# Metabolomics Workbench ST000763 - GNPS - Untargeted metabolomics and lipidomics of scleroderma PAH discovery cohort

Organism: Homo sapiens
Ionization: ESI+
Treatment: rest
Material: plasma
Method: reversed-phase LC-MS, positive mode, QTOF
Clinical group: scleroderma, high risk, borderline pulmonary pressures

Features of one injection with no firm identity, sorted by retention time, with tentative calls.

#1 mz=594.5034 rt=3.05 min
- 100.1129 (11);
- 279.2284 (6);
- 325.3090 (5) <C21H41O2+>;
- 391.3536 (7);
- 405.3743 (8) <C27H49O2+>;
- 523.4532 (9) <C36H59O2+>;
- 541.4577 (14);
- 541.4747 (5);
- 559.4731 (100) <C36H63O4+>;
- 577.4825 (56) <C36H65O5+>
Ion C36H68NO5+, likely [M+NH4]+ of C36H64O5; structure open. Estimated probability 0.85.

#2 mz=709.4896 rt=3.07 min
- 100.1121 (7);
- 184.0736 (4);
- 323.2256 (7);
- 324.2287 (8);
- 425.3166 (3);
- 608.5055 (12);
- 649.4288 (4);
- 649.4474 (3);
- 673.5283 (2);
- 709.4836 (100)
Fragments with one fitting formula: 100.1121 C6H14N+.

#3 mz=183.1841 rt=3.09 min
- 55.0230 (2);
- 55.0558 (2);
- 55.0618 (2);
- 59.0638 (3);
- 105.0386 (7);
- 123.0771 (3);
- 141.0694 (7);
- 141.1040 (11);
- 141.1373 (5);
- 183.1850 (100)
Best ion formula, uncertain: C11H23N2+. A better scan would help confirm this.

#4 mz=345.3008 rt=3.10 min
- 57.0735 (8);
- 71.0868 (8);
- 81.0694 (5) <C6H9+>;
- 85.1024 (5);
- 95.0860 (8) <C7H11+>;
- 253.2523 (23) <C17H33O+>;
- 271.2603 (9);
- 327.2892 (100) <C20H39O3+>;
- 328.0773 (10);
- 345.2976 (31) <C20H41O4+ precursor>
A weak lead: MG 17:0, C20H40O4, [M+H]+. Estimated probability 0.62.

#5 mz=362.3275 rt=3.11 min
- 57.0729 (4);
- 71.0874 (3);
- 85.1032 (2);
- 95.0860 (4);
- 109.1013 (3);
- 253.2535 (25) <C17H33O+>;
- 271.2629 (6) <C17H35O2+>;
- 327.2896 (100) <C20H39O3+>;
- 345.3007 (58) <C20H41O4+>;
- 362.3266 (17) <C20H44NO4+ precursor>
Probably MG 17:0, C20H40O4, as [M+NH4]+. Estimated probability 0.83.

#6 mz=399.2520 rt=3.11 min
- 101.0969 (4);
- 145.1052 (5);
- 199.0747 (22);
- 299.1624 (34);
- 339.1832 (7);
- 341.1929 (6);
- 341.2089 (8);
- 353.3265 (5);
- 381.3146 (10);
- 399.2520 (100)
[M+H]+ of C18H39O7P; a weak lead is Tri(butoxyethyl)phosphate, CCCCOCCOP(=O)(OCCOCCCC)OCCOCCCC or something close to it.

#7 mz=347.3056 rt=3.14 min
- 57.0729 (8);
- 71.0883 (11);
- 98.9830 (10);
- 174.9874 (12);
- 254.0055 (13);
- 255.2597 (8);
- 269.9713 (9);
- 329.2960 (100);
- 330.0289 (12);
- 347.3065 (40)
Best ion formula, uncertain: C20H44O2P+. A better scan would help confirm this. Estimated probability 0.69.
Structure candidates for C20H43O2P [M+H]+, most likely first: didecylphosphinic acid, CCCCCCCCCCP(=O)(O)CCCCCCCCCC: 0.24 | something else: 0.76

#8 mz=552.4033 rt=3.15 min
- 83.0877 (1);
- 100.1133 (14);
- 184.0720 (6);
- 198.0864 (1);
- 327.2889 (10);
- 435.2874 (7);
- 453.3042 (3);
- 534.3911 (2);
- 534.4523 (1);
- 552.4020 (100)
Best ion formula, uncertain: C28H59NO7P+. A better scan would help confirm this.

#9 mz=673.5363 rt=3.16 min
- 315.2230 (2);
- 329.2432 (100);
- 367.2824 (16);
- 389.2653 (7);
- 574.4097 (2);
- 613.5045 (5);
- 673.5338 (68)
Formula candidates: C37H73N2O8+ (score 0.39, explains 87%).

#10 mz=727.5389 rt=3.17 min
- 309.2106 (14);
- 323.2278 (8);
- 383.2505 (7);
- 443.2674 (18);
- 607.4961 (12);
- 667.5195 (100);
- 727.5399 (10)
Neutral losses: C2H4O2 to 667.5195. Formula candidates: C38H81O8P2+ (score 0.23, explains 100%).

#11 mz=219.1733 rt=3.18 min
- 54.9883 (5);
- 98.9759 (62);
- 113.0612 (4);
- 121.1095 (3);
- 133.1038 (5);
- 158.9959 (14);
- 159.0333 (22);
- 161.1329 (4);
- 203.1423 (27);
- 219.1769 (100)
Fragments with one fitting formula: 161.1329 C12H17+.

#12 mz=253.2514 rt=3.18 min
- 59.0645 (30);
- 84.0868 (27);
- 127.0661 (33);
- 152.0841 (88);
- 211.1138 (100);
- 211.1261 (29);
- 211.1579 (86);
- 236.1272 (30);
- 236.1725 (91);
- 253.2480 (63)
Unassigned.

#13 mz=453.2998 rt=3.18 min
- 100.1121 (2);
- 127.0138 (1);
- 165.0361 (5);
- 271.2609 (2);
- 327.2907 (100) <C20H39O3+>;
- 354.2032 (3);
- 366.2074 (3);
- 368.2876 (5);
- 435.2878 (53) <C22H44O6P+>;
- 453.2934 (6) <C22H46O7P+ precursor>
Ion C22H46O7P+, likely [M+H]+ of C22H45O7P; structure open. Likely class: Glycerophospholipids. Estimated probability 0.84.
Structure candidates for C22H45O7P [M+H]+, most likely first: CCCCCCCCCCCCCCCCC(=O)OCC(O)COP(=O)(OC)OC (in silico): 0.15 | something else: 0.85

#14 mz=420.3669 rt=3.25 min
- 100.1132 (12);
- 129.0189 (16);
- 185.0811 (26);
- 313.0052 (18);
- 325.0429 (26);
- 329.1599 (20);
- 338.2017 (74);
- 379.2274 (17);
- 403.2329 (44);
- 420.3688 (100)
Best ion formula, uncertain: C23H50NO5+. A better scan would help confirm this.

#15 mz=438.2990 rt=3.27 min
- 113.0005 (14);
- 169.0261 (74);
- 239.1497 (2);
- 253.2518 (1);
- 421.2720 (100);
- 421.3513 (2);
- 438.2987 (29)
Neutral losses: NH3 to 421.2720. Formula candidates: C21H45NO6P+ (score 0.62, explains 95%). Under C21H45NO6P+: main product ions: 421.2720 C21H42O6P+, 169.0261 C4H10O5P+, 113.0005 CH6O4P+.

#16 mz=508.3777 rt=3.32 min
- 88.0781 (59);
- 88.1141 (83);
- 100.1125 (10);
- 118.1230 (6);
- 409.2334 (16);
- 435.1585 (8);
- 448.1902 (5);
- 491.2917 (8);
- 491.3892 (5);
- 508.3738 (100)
Fragments with one fitting formula: 118.1230 C6H16NO+, 100.1125 C6H14N+.

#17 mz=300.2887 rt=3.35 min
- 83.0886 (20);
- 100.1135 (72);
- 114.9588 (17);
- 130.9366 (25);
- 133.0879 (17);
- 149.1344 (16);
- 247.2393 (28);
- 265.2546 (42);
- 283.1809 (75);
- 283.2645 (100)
The ion is C18H38NO2+. A better scan would help confirm this.

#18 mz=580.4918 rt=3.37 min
- 83.0864 (2) <C6H11+>;
- 100.1130 (28) <C6H14N+>;
- 184.0736 (5) <C9H12O4+•>;
- 524.3773 (4);
- 544.4841 (2);
- 545.4780 (2);
- 545.5046 (3);
- 562.3926 (1);
- 562.4919 (5);
- 580.4961 (100) <C35H66NO5+ precursor>
A weak lead: Cer 35:3;O4, C35H65NO5, [M+H]+. A better scan would help confirm this. Estimated probability 0.52.

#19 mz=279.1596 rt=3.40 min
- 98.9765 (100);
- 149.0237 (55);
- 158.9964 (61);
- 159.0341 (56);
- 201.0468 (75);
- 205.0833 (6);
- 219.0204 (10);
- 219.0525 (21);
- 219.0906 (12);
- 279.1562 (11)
Likely calcium adduct ion: CaC10H27N2O4+. Estimated probability 0.73.

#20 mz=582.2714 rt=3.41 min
- 159.0742 (2);
- 215.1446 (3);
- 223.0524 (9) <C11H12O3P+>;
- 271.2008 (2);
- 279.1121 (10) <C8H25O6P2+>;
- 397.0548 (4);
- 453.1265 (10);
- 509.1845 (31) <C25H35O7P2+>;
- 565.2491 (100) <C29H43O7P2+>;
- 582.2770 (19) <C29H46NO7P2+ precursor>
Best ion formula, uncertain: C29H46NO7P2+. Estimated probability 0.59.

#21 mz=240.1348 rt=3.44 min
- 85.0399 (41) <C3H5N2O+>;
- 127.0866 (74) <C6H11N2O+>;
- 139.0907 (5);
- 149.0233 (17);
- 180.9811 (6);
- 198.0870 (28) <C8H12N3O3+>;
- 198.1316 (15);
- 223.1263 (10);
- 223.1551 (7);
- 240.1347 (100) <C11H18N3O3+ precursor>
Best ion formula, uncertain: C11H18N3O3+. Estimated probability 0.59.

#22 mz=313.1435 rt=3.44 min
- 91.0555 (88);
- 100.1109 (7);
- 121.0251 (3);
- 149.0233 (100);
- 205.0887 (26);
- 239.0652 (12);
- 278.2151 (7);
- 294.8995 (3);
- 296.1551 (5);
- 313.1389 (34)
The ion is C19H21O4+. A better scan would help confirm this.

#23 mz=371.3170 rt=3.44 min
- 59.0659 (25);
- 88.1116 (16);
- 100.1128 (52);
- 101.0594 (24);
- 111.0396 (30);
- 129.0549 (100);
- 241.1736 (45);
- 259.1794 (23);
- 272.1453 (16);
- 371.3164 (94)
The ion is C22H43O4+. A better scan would help confirm this.

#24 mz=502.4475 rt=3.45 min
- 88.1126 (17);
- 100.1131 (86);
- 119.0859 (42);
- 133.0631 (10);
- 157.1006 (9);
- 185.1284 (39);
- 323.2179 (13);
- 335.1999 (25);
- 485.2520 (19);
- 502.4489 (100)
Fragments with one fitting formula: 157.1006 C12H13+, 119.0859 C9H11+, 100.1131 C6H14N+, 88.1126 C5H14N+.

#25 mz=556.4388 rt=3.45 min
- 133.0850 (6);
- 133.0927 (4);
- 177.0924 (3) <C11H13O2+>;
- 177.1128 (4) <C8H17O4+>;
- 221.1385 (5) <C10H21O5+>;
- 371.2273 (28) <C16H35O9+>;
- 521.4056 (5) <C28H57O8+>;
- 539.3948 (3);
- 539.4156 (10) <C28H59O9+>;
- 556.4412 (100) <C28H62NO9+ precursor>
[M+NH4]+ of C28H58O9; a weak lead is Octaethylene glycol monododecyl ether, CCCCCCCCCCCCOCCOCCOCCOCCOCCOCCOCCOCCO or something close to it. Estimated probability 0.51.
Structure candidates for C28H58O9 [M+NH4]+, most likely first: Octaethylene glycol monododecyl ether, CCCCCCCCCCCCOCCOCCOCCOCCOCCOCCOCCOCCO: 0.40 | something else: 0.60

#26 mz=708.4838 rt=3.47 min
- 86.0971 (1);
- 100.1130 (1) <C6H14N+>;
- 124.9997 (1) <C2H6O4P+>;
- 184.0735 (15) <C5H15NO4P+>;
- 185.0755 (1);
- 617.1713 (1);
- 623.4072 (2) <C35H60O7P+>;
- 708.4790 (100) <C36H71NO10P+ precursor>
Ion C36H71NO10P+, likely [M+H]+ of C36H70NO10P; structure open. Estimated probability 0.79.

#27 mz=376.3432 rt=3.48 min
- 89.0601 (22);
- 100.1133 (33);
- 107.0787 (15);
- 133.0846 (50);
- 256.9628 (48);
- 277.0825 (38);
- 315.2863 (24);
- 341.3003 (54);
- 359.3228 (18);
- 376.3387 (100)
Fragments with one fitting formula: 89.0601 C4H9O2+. Commonly read as 89.0601 (polyethylene glycol unit), though other structures fit.

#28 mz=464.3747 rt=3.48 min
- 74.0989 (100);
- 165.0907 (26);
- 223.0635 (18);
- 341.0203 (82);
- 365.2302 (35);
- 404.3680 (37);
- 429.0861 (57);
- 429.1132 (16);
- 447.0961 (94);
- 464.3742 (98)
Best ion formula, uncertain: C28H50NO4+. A better scan would help confirm this.

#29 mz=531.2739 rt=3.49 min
- 119.0855 (43) <C9H11+>;
- 133.0635 (11);
- 235.1461 (4);
- 243.0960 (3);
- 263.1259 (6);
- 307.1203 (8);
- 397.1954 (11) <C31H25+>;
- 411.1783 (6);
- 417.3637 (8);
- 531.2753 (100) <C33H39O6+ precursor>
Best ion formula, uncertain: C33H39O6+. This ion alone may not settle the call. Estimated probability 0.80.

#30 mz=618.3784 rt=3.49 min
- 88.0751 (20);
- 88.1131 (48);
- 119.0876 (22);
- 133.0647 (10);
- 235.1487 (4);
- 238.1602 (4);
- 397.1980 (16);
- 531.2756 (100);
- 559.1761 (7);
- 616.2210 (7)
Fragments with one fitting formula: 88.1131 C5H14N+, 88.0751 C4H10NO+.

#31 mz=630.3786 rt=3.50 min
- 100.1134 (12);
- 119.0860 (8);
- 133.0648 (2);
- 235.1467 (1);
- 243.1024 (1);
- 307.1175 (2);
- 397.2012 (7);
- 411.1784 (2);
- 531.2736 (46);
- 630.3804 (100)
Fragments with one fitting formula: 119.0860 C9H11+. Formula candidates: C39H52NO6+ (score 0.26, explains 78%).

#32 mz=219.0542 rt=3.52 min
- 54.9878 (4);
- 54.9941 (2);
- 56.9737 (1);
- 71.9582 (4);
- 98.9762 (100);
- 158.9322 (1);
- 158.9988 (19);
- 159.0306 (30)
Reads as metal adduct ion. Estimated probability 0.60.

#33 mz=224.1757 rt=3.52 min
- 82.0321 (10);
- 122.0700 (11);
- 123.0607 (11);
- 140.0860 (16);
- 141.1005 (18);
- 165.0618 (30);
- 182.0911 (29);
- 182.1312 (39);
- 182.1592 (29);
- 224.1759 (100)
Not annotated.

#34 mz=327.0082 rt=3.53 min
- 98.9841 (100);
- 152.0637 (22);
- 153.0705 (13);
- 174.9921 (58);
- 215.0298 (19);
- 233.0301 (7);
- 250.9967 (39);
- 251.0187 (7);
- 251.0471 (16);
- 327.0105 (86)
Ion C9H19Cl3O4P+, likely [M+H]+ of C9H18Cl3O4P; structure open. A better scan would help confirm this. Estimated probability 0.82.
Structure candidates for C9H18Cl3O4P [M+H]+, most likely first: Tris(1-chloro-2-propyl)phosphate, CC(CCl)OP(=O)(OC(C)CCl)OC(C)CCl: 0.26 | Tris(3-chloropropyl) phosphate, O=P(OCCCCl)(OCCCCl)OCCCCl: 0.03 | something else: 0.71
